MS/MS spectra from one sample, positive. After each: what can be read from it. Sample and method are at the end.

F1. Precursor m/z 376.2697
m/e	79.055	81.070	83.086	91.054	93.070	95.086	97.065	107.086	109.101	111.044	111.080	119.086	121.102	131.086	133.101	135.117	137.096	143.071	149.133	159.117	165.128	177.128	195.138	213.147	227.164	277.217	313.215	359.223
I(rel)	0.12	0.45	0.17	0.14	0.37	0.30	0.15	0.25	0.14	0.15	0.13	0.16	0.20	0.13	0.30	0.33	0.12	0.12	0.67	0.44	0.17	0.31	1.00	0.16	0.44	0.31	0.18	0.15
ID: Ion C19H38NO6+, likely [M+NH4]+ of C19H34O6; structure open. Observed at 10.1 min.
Peaks:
79.055 C6H7+
81.070 C6H9+
83.086 C6H11+
91.054 C7H7+
93.070 C7H9+
95.086 C7H11+
97.065 C6H9O+
107.086 C8H11+
109.101 C8H13+
111.044 C6H7O2+
111.080 C7H11O+
119.086 C9H11+
121.102 C9H13+
131.086 C10H11+
133.101 C10H13+
135.117 C10H15+
137.096 C9H13O+
143.071 C7H11O3+
149.133 C11H17+
159.117 C12H15+
165.128 C11H17O+
177.128 C12H17O+
195.138 C12H19O2+
227.164 C13H23O3+
277.217 C18H29O2+ (CH9NO4 lost)

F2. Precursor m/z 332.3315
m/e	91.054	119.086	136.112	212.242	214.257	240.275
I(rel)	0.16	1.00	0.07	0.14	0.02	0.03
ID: [M]+ of C23H42N; probably dodecyl-[(4-ethylphenyl)methyl]-dimethylazanium, CCCCCCCCCCCC[N+](C)(C)Cc1ccc(CC)cc1 or a near isomer. Observed at 10.0 min.
Peaks:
91.054 C7H7+
119.086 C9H11+
136.112 C9H14N+
Structure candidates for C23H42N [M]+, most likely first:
dodecyl-[(4-ethylphenyl)methyl]-dimethylazanium, CCCCCCCCCCCC[N+](C)(C)Cc1ccc(CC)cc1, p=71%
not listed, p=29%

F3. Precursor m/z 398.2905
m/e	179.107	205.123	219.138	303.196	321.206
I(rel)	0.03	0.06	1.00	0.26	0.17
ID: Tentative composition C22H40NO5+. This scan alone may not settle the call. Some main peaks are unassigned, so the spectrum may be mixed. Observed at 10.0 min.

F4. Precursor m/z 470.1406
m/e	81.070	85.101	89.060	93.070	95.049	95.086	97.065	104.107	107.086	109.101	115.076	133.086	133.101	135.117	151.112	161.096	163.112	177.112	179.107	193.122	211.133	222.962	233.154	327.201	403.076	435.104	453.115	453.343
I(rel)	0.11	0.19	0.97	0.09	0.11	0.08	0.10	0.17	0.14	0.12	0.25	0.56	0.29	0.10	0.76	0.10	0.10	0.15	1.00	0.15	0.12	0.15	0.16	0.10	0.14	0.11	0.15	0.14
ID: Neutral losses: NH3 to 453.115, H2O + NH3 to 435.104. Low-mass fragments fit 163.112 C11H15O+, 151.112 C10H15O+, 135.117 C10H15+, 133.101 C10H13+, 133.086 C6H13O3+, 115.076 C6H11O2+, 109.101 C8H13+, 107.086 C8H11+, 104.107 C5H14NO+, 97.065 C6H9O+, 95.086 C7H11+, 95.049 C6H7O+, 93.070 C7H9+, 89.060 C4H9O2+, 85.101 C6H13+, 81.070 C6H9+. Possible markers: 133.086 (polyethylene glycol unit), 104.107 (choline), 89.060 (polyethylene glycol unit). Observed at 9.9 min.

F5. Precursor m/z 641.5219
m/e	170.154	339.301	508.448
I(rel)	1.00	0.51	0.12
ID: Low-mass fragments fit 170.154 C10H20NO+. Formula candidates: C35H69N4O6+ (score 0.33, explains 96%). Observed at 10.0 min.

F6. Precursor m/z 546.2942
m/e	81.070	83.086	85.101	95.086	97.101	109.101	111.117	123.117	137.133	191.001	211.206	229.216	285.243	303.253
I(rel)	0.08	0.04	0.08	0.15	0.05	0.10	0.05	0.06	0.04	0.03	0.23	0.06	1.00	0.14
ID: A weak lead: SQMG 14:0, C23H44O11S, [M+NH4]+. Observed at 10.0 min.
Peaks:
81.070 C6H9+
85.101 C6H13+
95.086 C7H11+
97.101 C7H13+
109.101 C8H13+
111.117 C8H15+
123.117 C9H15+
211.206 C14H27O+
229.216 C14H29O2+
285.243 C17H33O3+
303.253 C17H35O4+

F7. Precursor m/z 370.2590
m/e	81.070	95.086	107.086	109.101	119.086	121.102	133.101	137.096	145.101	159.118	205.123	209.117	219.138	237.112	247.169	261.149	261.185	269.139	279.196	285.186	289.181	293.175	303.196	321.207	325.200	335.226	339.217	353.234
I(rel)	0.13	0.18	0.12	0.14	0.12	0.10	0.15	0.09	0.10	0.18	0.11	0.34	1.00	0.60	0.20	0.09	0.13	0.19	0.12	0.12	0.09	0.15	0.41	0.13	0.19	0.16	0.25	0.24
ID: Ion C20H36NO5+, likely [M+NH4]+ of C20H32O5; structure open. Observed at 10.0 min.
Peaks:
81.070 C6H9+
95.086 C7H11+
107.086 C8H11+
109.101 C8H13+
119.086 C9H11+
121.102 C9H13+
133.101 C10H13+
137.096 C9H13O+
145.101 C11H13+
159.118 C12H15+
209.117 C12H17O3+
261.185 C17H25O2+
269.139 C14H21O5+
279.196 C17H27O3+ (C3H9NO2 lost)
285.186 C19H25O2+ (CH11NO3 lost)
289.181 C18H25O3+ (C2H11NO2 lost)
293.175 C17H25O4+ (C3H11NO lost)
303.196 C19H27O3+ (CH9NO2 lost)
321.207 C19H29O4+ (CH7NO lost)
339.217 C19H31O5+ (CH5N lost)

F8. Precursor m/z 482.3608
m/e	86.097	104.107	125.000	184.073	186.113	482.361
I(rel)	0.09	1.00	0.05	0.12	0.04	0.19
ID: Probably LPC O-16:0, C24H52NO6P, as [M+H]+. Observed at 10.2 min.
Peaks:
86.097 C5H12N+
104.107 C5H14NO+
125.000 C2H6O4P+
184.073 C5H15NO4P+
186.113 C9H16NO3+
482.361 C24H53NO6P+ (precursor)

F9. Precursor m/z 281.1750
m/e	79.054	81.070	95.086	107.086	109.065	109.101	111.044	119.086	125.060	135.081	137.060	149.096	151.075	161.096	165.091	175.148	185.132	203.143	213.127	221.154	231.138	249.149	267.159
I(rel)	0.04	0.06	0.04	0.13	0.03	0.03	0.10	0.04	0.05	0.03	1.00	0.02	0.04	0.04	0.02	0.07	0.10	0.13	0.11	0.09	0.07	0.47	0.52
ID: Ion C16H25O4+, likely [M+H]+ of C16H24O4; structure open. Observed at 10.1 min.
Peaks:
81.070 C6H9+
107.086 C8H11+
111.044 C6H7O2+
125.060 C7H9O2+
137.060 C8H9O2+
175.148 C13H19+
185.132 C14H17+ (C2H8O4 lost)
203.143 C14H19O+ (C2H6O3 lost)
213.127 C15H17O+ (CH8O3 lost)
221.154 C14H21O2+ (C2H4O2 lost)
231.138 C15H19O2+ (CH6O2 lost)
249.149 C15H21O3+ (CH4O lost)
267.159 C15H23O4+ (CH2 lost)

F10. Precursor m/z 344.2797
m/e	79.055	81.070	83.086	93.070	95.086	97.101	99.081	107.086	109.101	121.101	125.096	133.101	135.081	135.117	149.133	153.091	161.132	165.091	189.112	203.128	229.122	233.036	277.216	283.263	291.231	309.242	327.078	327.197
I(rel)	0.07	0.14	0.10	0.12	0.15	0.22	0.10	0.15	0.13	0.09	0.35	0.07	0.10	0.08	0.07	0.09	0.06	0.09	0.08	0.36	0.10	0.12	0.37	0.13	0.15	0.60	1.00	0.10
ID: Ion C19H38NO4+, likely [M+NH4]+ of C19H34O4; structure open. Observed at 10.1 min.
Peaks:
79.055 C6H7+
81.070 C6H9+
83.086 C6H11+
93.070 C7H9+
95.086 C7H11+
97.101 C7H13+
99.081 C6H11O+
107.086 C8H11+
109.101 C8H13+
121.101 C9H13+
125.096 C8H13O+
133.101 C10H13+
135.081 C9H11O+
135.117 C10H15+
149.133 C11H17+
153.091 C9H13O2+
161.132 C12H17+
165.091 C10H13O2+
189.112 C9H17O4+
203.128 C10H19O4+
277.216 C18H29O2+ (CH9NO2 lost)
283.263 C18H35O2+ (CH3NO2 lost)
291.231 C19H31O2+ (2 H2O + NH3 lost)
309.242 C19H33O3+ (H2O + NH3 lost)

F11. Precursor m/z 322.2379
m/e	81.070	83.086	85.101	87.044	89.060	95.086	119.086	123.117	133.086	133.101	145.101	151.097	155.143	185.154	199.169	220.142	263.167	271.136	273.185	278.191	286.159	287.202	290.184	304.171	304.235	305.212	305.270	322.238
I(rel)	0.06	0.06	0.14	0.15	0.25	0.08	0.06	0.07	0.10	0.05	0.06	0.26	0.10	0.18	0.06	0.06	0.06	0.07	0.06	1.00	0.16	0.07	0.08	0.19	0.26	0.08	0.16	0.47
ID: Ion C19H32NO3+, likely [M+NH4]+ of C19H28O3; structure open. Some main peaks are unassigned, so the spectrum may be mixed. Observed at 10.3 min.

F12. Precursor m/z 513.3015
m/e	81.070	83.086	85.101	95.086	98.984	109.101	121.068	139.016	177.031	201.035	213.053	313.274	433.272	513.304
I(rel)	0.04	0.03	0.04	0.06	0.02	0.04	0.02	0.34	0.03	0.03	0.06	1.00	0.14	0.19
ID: Low-mass fragments fit 95.086 C7H11+. Formula candidates: C29H46NaO4S+ (score 0.15, explains 95%). Observed at 10.0 min.

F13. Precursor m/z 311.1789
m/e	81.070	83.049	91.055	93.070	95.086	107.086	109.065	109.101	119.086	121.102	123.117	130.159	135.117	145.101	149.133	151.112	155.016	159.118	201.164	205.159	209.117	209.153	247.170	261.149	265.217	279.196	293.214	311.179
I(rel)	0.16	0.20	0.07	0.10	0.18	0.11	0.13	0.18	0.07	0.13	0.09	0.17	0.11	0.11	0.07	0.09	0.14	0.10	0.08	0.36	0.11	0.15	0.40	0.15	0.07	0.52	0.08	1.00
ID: Ion C16H27N2O2S+, likely [M+H]+ of C16H26N2O2S; structure open. This scan alone may not settle the call. Observed at 10.1 min.
Peaks:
81.070 C6H9+
83.049 C5H7O+
91.055 C7H7+
93.070 C7H9+
95.086 C7H11+
107.086 C8H11+
109.065 C7H9O+
109.101 C8H13+
119.086 C9H11+
121.102 C9H13+
123.117 C9H15+
130.159 C8H20N+
135.117 C10H15+
145.101 C11H13+
149.133 C11H17+
151.112 C10H15O+
155.016 C7H7O2S+
159.118 C12H15+
201.164 C15H21+
205.159 C14H21O+
209.153 C13H21O2+
247.170 C16H23O2+ (H4N2S lost)
311.179 C16H27N2O2S+ (precursor)
Structure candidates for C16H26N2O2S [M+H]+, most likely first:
N,N-dibutyl-N'-(4-methylphenyl)sulfonylmethanimidamide, CCCCN(C=NS(=O)(=O)c1ccc(C)cc1)CCCC, p=33%
not listed, p=67%

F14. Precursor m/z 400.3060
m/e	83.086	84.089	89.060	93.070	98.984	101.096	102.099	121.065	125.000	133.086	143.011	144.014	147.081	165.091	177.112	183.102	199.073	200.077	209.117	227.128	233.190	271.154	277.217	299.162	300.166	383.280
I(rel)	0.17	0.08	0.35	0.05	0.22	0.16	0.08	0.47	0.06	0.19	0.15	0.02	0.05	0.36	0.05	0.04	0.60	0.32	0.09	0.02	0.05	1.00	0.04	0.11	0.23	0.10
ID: Tentatively Triton X-45(n=4), CC(C)(C)CC(C)(C)c1ccc(OCCOCCOCCOCCO)cc1 or a related isomer (C22H38O5, [M+NH4]+). Observed at 10.3 min.
Peaks:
83.086 C6H11+
93.070 C7H9+
101.096 C6H13O+
121.065 C8H9O+
147.081 C10H11O+
165.091 C10H13O2+
209.117 C12H17O3+
271.154 C14H23O5+
383.280 C22H39O5+ (NH3 lost)
Structure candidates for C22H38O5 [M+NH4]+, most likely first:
Triton X-45(n=4), CC(C)(C)CC(C)(C)c1ccc(OCCOCCOCCOCCO)cc1, p=35%
not listed, p=65%

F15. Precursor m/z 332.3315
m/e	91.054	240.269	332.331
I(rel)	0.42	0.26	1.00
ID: Benzyl-dimethyl-tetradecylammonium, CCCCCCCCCCCCCC[N+](C)(C)Cc1ccccc1 or a close isomer (C23H42N, [M]+). Observed at 10.1 min.
Peaks:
91.054 C7H7+
240.269 C16H34N+ (C7H8 lost)
332.331 C23H42N+ (precursor)
Structure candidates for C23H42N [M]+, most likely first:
Benzyl-dimethyl-tetradecylammonium, CCCCCCCCCCCCCC[N+](C)(C)Cc1ccccc1, p=97%
not listed, p=3%

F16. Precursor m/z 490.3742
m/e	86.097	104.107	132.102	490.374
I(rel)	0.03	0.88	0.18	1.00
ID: [M+H]+ of C26H51NO7; probably LDGCC 16:0, CCCCCCCCCCCCCCCC(=O)OCC(O)COC(OCC[N+](C)(C)C)C(=O)[O-] or a near isomer. Observed at 10.0 min.
Peaks:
104.107 C5H14NO+
132.102 C6H14NO2+
490.374 C26H52NO7+ (precursor)
Structure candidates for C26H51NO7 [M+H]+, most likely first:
LDGCC 16:0, CCCCCCCCCCCCCCCC(=O)OCC(O)COC(OCC[N+](C)(C)C)C(=O)[O-], p=84%
not listed, p=16%

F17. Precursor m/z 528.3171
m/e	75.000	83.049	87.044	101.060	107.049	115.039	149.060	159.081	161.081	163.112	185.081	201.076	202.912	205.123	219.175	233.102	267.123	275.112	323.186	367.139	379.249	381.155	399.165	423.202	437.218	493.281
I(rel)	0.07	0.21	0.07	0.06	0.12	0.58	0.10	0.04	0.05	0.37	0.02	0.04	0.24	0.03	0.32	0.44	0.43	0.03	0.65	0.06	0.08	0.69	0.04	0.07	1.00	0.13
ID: Ion C27H46NO9+, likely [M+NH4]+ of C27H42O9; structure open. This scan alone may not settle the call. Observed at 9.9 min.
Peaks:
83.049 C5H7O+
87.044 C4H7O2+
101.060 C5H9O2+
107.049 C7H7O+
115.039 C5H7O3+
149.060 C9H9O2+
161.081 C7H13O4+
163.112 C11H15O+
219.175 C15H23O+
233.102 C10H17O6+
267.123 C14H19O5+
323.186 C18H27O5+
379.249 C22H35O5+
493.281 C27H41O8+ (H2O + NH3 lost)

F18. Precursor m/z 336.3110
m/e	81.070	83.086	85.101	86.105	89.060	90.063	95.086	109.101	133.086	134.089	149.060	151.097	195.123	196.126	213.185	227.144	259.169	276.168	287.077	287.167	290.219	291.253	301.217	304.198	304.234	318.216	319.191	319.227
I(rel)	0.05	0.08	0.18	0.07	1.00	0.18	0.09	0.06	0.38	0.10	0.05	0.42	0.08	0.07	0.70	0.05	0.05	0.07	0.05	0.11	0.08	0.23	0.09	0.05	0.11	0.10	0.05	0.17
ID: Tentatively Triethylene Glycol Monododecyl Ether, CCCCCCCCCCCCOCCOCCOCCO or a related isomer (C18H38O4, [M+NH4]+). Likely class: Organooxygen compounds. Observed at 10.2 min.
Peaks:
81.070 C6H9+
83.086 C6H11+
85.101 C6H13+
95.086 C7H11+
109.101 C8H13+
151.097 C6H15O4+
291.253 C16H35O4+ (C2H7N lost)
Structure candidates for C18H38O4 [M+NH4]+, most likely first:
Triethylene Glycol Monododecyl Ether, CCCCCCCCCCCCOCCOCCOCCO, p=64%
not listed, p=36%

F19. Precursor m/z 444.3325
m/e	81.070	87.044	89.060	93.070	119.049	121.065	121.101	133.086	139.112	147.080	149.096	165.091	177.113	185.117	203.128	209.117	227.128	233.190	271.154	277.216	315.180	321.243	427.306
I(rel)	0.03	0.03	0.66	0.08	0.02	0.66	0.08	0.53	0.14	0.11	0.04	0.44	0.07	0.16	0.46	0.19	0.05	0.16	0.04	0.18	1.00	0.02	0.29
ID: Likely CC(C)(C)CC(C)(C)c1ccc(OCCOCCOCCOCCOCCO)cc1 (C24H42O6, [M+NH4]+). Observed at 10.3 min.
Peaks:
93.070 C7H9+
121.065 C8H9O+
121.101 C9H13+
139.112 C9H15O+
147.080 C10H11O+
165.091 C10H13O2+
185.117 C10H17O3+
203.128 C10H19O4+
209.117 C12H17O3+
227.128 C12H19O4+
233.190 C16H25O+
315.180 C16H27O6+
427.306 C24H43O6+ (NH3 lost)
Structure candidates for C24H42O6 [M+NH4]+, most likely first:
CC(C)(C)CC(C)(C)c1ccc(OCCOCCOCCOCCOCCO)cc1, p=75%
not listed, p=25%

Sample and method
Source given for the study: Ocean Environmental Samples
Mass spectrometer: Q Exactive
Method: Q Exactive LC-MS
Dataset: 220420 PlumesBlooms EnvMetabOrbi
Keywords: Ocean
